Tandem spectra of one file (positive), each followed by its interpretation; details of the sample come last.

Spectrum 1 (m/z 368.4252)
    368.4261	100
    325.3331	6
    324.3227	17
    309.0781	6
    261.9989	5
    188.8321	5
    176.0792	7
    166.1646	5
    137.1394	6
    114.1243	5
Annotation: Tentative composition C25H54N+. RT 752 s.

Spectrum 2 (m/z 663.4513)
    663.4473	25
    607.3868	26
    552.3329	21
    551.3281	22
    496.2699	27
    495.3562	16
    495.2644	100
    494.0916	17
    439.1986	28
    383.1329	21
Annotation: Ion C42H64O4P+, likely [M+H]+ of C42H63O4P; structure open. Likely class: Organic phosphoric acids and derivatives. RT 498 s.
Annotated peaks: 663.4473: precursor | 607.3868: C38H56O4P+ (C4H8 lost) | 551.3281: C34H48O4P+ | 495.3562: C29H52O4P+ | 495.2644: C30H40O4P+ | 439.1986: C26H32O4P+
Chance of each structure for C42H63O4P [M+H]+: Tris(2,4-di-tert-butylphenyl)phosphate, CC(C)(C)c1ccc(OP(=O)(Oc2ccc(C(C)(C)C)cc2C(C)(C)C)Oc2ccc(C(C)(C)C)cc2C(C)(C)C)c(C(C)(C)C)c1, p=0.31 | tris(2,6-ditert-butylphenyl) phosphate, CC(C)(C)c1cccc(C(C)(C)C)c1OP(=O)(Oc1c(C(C)(C)C)cccc1C(C)(C)C)Oc1c(C(C)(C)C)cccc1C(C)(C)C, p=0.09 | CC(C)(C)c1cc(OP(=O)(Oc2ccc(C(C)(C)C)cc2C(C)(C)C)Oc2ccc(C(C)(C)C)cc2C(C)(C)C)cc(C(C)(C)C)c1, p=0.04 | something else, p=0.56

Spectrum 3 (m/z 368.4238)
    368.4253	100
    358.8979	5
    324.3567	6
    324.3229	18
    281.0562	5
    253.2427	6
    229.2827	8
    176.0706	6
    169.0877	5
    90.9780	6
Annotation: Tentative composition C25H54N+. A better scan would help confirm this. RT 720 s.

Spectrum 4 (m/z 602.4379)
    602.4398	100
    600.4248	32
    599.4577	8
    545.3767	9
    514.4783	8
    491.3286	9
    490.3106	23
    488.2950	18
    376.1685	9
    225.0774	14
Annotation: Tentative composition C34H61NNaO6+. A better scan would help confirm this. RT 622 s.

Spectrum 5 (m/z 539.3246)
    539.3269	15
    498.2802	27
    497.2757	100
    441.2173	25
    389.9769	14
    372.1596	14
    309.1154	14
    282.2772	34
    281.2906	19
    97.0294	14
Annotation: Tentative composition C31H49NaO4P+. Another ion of the same compound would help confirm this. Some main peaks are unassigned, so the spectrum may be mixed. RT 626 s.

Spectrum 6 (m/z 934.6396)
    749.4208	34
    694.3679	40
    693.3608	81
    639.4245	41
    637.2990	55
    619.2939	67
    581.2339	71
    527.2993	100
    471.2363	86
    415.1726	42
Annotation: Tentative composition C56H88NO10+. Another ion of the same compound would help confirm this. RT 609 s.
Annotated peaks: 749.4208: C44H61O10+ | 693.3608: C40H53O10+ | 639.4245: C39H59O7+ | 637.2990: C36H45O10+ | 581.2339: C32H37O10+ | 527.2993: C31H43O7+ | 471.2363: C27H35O7+ | 415.1726: C23H27O7+

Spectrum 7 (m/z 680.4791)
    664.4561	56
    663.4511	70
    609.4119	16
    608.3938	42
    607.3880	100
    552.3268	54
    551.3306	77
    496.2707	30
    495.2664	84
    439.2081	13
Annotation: Likely Tris(2,4-di-tert-butylphenyl)phosphate, CC(C)(C)c1ccc(OP(=O)(Oc2ccc(C(C)(C)C)cc2C(C)(C)C)Oc2ccc(C(C)(C)C)cc2C(C)(C)C)c(C(C)(C)C)c1 or a close isomer (C42H63O4P, [M+NH4]+). RT 530 s.
Annotated peaks: 663.4511: C42H64O4P+ (NH3 lost) | 607.3880: C38H56O4P+ (C4H11N lost) | 551.3306: C34H48O4P+ | 495.2664: C30H40O4P+
Chance of each structure for C42H63O4P [M+NH4]+: Tris(2,4-di-tert-butylphenyl)phosphate, CC(C)(C)c1ccc(OP(=O)(Oc2ccc(C(C)(C)C)cc2C(C)(C)C)Oc2ccc(C(C)(C)C)cc2C(C)(C)C)c(C(C)(C)C)c1, p=0.40 | something else, p=0.60

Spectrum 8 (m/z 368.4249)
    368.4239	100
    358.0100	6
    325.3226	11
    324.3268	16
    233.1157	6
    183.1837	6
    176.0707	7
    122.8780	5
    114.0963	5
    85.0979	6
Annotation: Tentative composition C25H54N+. A better scan would help confirm this. RT 598 s.

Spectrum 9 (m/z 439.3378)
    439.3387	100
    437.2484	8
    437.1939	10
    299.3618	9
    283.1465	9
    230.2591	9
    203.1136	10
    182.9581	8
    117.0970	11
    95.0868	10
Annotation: Tentative composition C24H48NaO5+. Another ion of the same compound would help confirm this. RT 582 s.

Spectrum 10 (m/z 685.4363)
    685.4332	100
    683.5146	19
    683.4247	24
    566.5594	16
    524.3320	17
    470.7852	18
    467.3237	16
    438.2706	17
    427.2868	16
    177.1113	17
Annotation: Tentative composition C42H63NaO4P+. Another ion of the same compound would help confirm this. RT 633 s.

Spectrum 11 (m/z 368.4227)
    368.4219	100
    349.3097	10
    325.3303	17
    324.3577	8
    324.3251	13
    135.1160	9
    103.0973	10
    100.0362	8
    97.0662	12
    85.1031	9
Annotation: Ion formula C25H54N+; adduct and structure open. A better scan would help confirm this. RT 643 s.

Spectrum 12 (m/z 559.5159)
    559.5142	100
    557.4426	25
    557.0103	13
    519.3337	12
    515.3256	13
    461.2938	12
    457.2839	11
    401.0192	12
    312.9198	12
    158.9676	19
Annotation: Tentative composition C34H68N2NaO2+. Another ion of the same compound would help confirm this. RT 670 s.

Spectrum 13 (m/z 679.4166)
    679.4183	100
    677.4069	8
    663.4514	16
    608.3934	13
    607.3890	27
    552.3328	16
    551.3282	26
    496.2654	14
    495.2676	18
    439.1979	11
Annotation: Tentative composition C39H60NaO8+. Another ion of the same compound would help confirm this. RT 513 s.

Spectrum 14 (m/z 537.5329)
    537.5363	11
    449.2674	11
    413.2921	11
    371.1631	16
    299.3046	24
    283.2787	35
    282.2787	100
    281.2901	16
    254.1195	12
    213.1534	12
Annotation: Tentative composition C34H69N2O2+. RT 633 s.

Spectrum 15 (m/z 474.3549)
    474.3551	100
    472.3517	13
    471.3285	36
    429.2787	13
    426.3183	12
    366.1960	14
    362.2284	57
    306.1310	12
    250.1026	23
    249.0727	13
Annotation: Tentative composition C29H48NO4+. A better scan would help confirm this. RT 588 s.

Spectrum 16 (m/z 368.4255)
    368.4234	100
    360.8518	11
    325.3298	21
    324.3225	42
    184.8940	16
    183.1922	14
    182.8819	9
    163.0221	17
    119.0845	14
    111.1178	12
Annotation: Tentative composition C25H54N+. A better scan would help confirm this. RT 527 s.

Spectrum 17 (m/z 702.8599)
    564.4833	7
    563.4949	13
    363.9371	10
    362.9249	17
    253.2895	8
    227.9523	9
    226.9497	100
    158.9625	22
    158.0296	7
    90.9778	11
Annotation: Probably not a sample metabolite as such: salt cluster ion, C7H14O21P2Na9+. A better scan would help confirm this. RT 792 s.

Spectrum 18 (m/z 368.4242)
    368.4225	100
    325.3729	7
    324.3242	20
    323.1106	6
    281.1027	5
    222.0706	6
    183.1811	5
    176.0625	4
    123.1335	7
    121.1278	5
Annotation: Tentative composition C25H54N+. A better scan would help confirm this. RT 567 s.

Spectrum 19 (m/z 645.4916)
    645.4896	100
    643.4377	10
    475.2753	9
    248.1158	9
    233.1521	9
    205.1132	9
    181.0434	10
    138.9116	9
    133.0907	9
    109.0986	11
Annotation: Tentative composition C34H70NaO9+. Another ion of the same compound would help confirm this. RT 603 s.

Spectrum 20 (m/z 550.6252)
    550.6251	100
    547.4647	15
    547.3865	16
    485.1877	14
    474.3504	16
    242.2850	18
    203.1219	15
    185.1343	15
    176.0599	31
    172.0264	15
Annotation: Tentative composition C38H80N+. A better scan would help confirm this. Some main peaks are unassigned, so the spectrum may be mixed. RT 634 s.

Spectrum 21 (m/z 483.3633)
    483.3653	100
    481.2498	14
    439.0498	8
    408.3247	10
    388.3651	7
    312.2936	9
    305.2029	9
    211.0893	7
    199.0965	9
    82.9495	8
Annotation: Tentative composition C26H52NaO6+. Another ion of the same compound would help confirm this. RT 580 s.

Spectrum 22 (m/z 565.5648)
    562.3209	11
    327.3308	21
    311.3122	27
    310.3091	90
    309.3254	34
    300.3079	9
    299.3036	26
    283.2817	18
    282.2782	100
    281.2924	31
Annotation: Likely N-[2-(hexadecanoylamino)ethyl]octadecanamide, CCCCCCCCCCCCCCCCCC(=O)NCCNC(=O)CCCCCCCCCCCCCCC or a close isomer (C36H72N2O2, [M+H]+). Likely class: Fatty Acyls. A better scan would help confirm this. RT 642 s.
Annotated peaks: 310.3091: C20H40NO+ | 309.3254: C20H41N2+ | 299.3036: C18H39N2O+ | 282.2782: C18H36NO+ | 281.2924: C18H37N2+
Chance of each structure for C36H72N2O2 [M+H]+: N-[2-(hexadecanoylamino)ethyl]octadecanamide, CCCCCCCCCCCCCCCCCC(=O)NCCNC(=O)CCCCCCCCCCCCCCC, p=0.73 | something else, p=0.27

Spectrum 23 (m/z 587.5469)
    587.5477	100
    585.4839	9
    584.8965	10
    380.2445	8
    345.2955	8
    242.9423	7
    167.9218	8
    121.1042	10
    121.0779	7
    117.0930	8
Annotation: Tentative composition C36H72N2NaO2+. Another ion of the same compound would help confirm this. RT 636 s.

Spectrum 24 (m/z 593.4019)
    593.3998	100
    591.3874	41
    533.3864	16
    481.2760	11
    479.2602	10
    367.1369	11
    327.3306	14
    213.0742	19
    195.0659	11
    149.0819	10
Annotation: Tentative composition C32H58NaO8+. RT 611 s.

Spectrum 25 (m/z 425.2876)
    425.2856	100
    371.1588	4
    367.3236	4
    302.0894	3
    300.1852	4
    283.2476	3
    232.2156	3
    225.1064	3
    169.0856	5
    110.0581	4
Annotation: Tentative composition C22H42NaO6+. A better scan would help confirm this. RT 519 s.

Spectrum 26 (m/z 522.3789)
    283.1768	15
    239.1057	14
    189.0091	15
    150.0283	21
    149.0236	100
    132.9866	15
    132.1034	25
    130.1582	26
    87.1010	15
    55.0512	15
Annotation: Tentative composition C30H52NO6+. RT 592 s.

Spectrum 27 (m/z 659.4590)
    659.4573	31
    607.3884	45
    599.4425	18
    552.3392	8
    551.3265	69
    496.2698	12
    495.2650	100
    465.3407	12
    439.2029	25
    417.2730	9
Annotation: Ion formula C36H64N2NaO7+; adduct and structure open. A better scan would help confirm this. Some main peaks are unassigned, so the spectrum may be mixed. RT 589 s.

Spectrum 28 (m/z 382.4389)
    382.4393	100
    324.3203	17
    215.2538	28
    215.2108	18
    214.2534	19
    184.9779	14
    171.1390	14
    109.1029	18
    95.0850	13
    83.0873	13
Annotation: Tentative composition C26H56N+. A better scan would help confirm this. Some main peaks are unassigned, so the spectrum may be mixed. RT 561 s.

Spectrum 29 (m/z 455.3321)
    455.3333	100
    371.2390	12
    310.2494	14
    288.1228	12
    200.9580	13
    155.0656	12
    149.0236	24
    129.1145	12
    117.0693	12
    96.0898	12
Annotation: Small ions: 117.0693 C9H9+. RT 537 s.

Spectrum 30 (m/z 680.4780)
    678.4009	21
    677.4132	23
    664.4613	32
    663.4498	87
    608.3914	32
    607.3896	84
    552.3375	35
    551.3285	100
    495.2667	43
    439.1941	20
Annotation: [M+NH4]+ of C42H63O4P; best candidate, uncertain: Tris(2,4-di-tert-butylphenyl)phosphate, CC(C)(C)c1ccc(OP(=O)(Oc2ccc(C(C)(C)C)cc2C(C)(C)C)Oc2ccc(C(C)(C)C)cc2C(C)(C)C)c(C(C)(C)C)c1. RT 605 s.
Annotated peaks: 663.4498: C42H64O4P+ (NH3 lost) | 607.3896: C38H56O4P+ (C4H11N lost) | 551.3285: C34H48O4P+ | 495.2667: C30H40O4P+
Chance of each structure for C42H63O4P [M+NH4]+: Tris(2,4-di-tert-butylphenyl)phosphate, CC(C)(C)c1ccc(OP(=O)(Oc2ccc(C(C)(C)C)cc2C(C)(C)C)Oc2ccc(C(C)(C)C)cc2C(C)(C)C)c(C(C)(C)C)c1, p=0.63 | something else, p=0.37

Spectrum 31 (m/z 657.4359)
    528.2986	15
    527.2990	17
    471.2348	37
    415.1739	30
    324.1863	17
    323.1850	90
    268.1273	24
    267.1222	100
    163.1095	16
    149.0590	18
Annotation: [M+H]+ of C39H60O8; best candidate, uncertain: CC(C)(C)c1cc(CCC(=O)OCC(CO)(CO)COC(=O)CCc2cc(C(C)(C)C)c(O)c(C(C)(C)C)c2)cc(C(C)(C)C)c1O. Likely class: Benzene and substituted derivatives. RT 513 s.
Annotated peaks: 527.2990: C31H43O7+ | 471.2348: C27H35O7+ | 415.1739: C23H27O7+ | 323.1850: C18H27O5+ | 267.1222: C14H19O5+ | 149.0590: C9H9O2+
Chance of each structure for C39H60O8 [M+H]+: CC(C)(C)c1cc(CCC(=O)OCC(CO)(CO)COC(=O)CCc2cc(C(C)(C)C)c(O)c(C(C)(C)C)c2)cc(C(C)(C)C)c1O, p=0.62 | CC(C)(C)c1cc(CCC(=O)OCC(C)(COC(=O)CCc2cc(C(C)(C)C)c(O)c(C(C)(C)C)c2)C(O)O)cc(C(C)(C)C)c1O, p=0.07 | something else, p=0.31

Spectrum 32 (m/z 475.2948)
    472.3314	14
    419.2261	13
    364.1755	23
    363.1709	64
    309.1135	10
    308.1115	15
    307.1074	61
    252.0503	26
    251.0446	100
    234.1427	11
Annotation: Tentative composition C28H44O4P+. A better scan would help confirm this. RT 509 s.
Annotated peaks: 363.1709: C20H28O4P+ | 307.1074: C16H20O4P+ | 251.0446: C12H12O4P+
Chance of each structure for C28H43O4P [M+H]+: CC(C)(C)CC(C)(C)c1ccc(OP(=O)(O)Oc2ccc(C(C)(C)CC(C)(C)C)cc2)cc1, p=0.16 | bis(4-tert-butylphenyl) 2-ethylhexyl phosphate, CCCCC(CC)COP(=O)(Oc1ccc(C(C)(C)C)cc1)Oc1ccc(C(C)(C)C)cc1, p=0.12 | something else, p=0.72

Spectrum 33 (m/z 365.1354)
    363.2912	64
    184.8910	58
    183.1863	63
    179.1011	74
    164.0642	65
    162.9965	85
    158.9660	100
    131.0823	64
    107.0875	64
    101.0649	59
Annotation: Tentative composition C20H22NaO5+. A better scan would help confirm this. Some main peaks are unassigned, so the spectrum may be mixed. RT 720 s.

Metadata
Species named by the depositors: Homo sapiens
Mass spectrometer: maXis
Preparation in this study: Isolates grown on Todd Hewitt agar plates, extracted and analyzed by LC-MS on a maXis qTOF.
Medium: Todd Hewitt agar
Material: clinical isolate from cystic fibrosis patient
Project: CF Strains Todd Hewitt Agar
Keywords: Cystic fibrosis, bacterial isolates
MassIVE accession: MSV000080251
